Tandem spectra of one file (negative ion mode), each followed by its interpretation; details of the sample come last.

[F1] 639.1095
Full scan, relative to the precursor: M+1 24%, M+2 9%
125.025 (24, C6H5O3-), 198.992 (73), 224.972 (100, C5H5O8S-), 239.997 (38), 241.004 (30, C7H5N4O4S-), 253.004 (45), 295.015 (45), 373.047 (89), 399.023 (30), 417.035 (70)
Call: Ion formula probably C26H23N8O8S2-. This scan alone may not settle the call. RT = 791 s Collision energy 77.

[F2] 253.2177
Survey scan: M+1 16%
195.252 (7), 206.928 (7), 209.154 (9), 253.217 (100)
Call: Ion C16H29O2-, likely [M-H]- of C16H30O2; structure open. RT = 791 s Collision energy 77.

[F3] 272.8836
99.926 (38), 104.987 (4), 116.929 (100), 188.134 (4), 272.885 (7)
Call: Reads as inorganic or metal-containing ion. RT = 792 s Collision energy 77.

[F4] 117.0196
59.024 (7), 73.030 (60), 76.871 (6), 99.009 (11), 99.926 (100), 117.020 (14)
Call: Composition C4H5O4-; not identified further. The spectrum may be mixed. RT = 792 s Collision energy 77.

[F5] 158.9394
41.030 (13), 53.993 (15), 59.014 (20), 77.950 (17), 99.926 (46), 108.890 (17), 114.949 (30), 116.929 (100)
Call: Reads as inorganic or metal-containing ion. RT = 792 s Collision energy 77.

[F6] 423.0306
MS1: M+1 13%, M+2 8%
78.959 (100, O3P-), 92.941 (14), 137.997 (13, C2H5NO4P-), 158.051 (14), 176.937 (14), 261.241 (12), 301.971 (18), 349.295 (13)
Call: Tentatively Thiamine pyrophosphate, Cc1ncc(C[n+]2csc(CCOP(=O)([O-])OP(=O)(O)O)c2C)c(N)n1 or a related isomer (C12H18N4O7P2S, [M-H]-). RT = 792 s Collision energy 77.
Possible structures for C12H18N4O7P2S [M-H]- (probability): Thiamine pyrophosphate, Cc1ncc(C[n+]2csc(CCOP(=O)([O-])OP(=O)(O)O)c2C)c(N)n1 (0.46) | CC1=C(CCOP(=O)(O)OP(=O)(O)O)SC2Nc3nc(C)ncc3CN12 (0.05) | none of these (0.49)

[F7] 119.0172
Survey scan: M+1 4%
59.967 (12), 60.975 (12, CHOS- (loss of C3H6O)), 76.970 (60, CHO2S- (loss of C3H6)), 101.007 (11, C4H5OS- (loss of H2O)), 111.891 (5), 119.017 (100, C4H7O2S- (precursor))
Call: Ion formula probably C4H7O2S-. Class: Sulfonyls. RT = 793 s Collision energy 77.

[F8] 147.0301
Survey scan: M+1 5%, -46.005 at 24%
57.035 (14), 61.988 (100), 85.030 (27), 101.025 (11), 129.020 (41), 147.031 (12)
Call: Composition C5H7O5-; not identified further. RT = 793 s Collision energy 77.

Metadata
Organism: Escherichia coli
Instrument: Thermo Orbitrap Exploris 240
Sample: strain: clinical isolate; material: bacterial cell pellet; dose: 4x MIC; time: 0 h
Title: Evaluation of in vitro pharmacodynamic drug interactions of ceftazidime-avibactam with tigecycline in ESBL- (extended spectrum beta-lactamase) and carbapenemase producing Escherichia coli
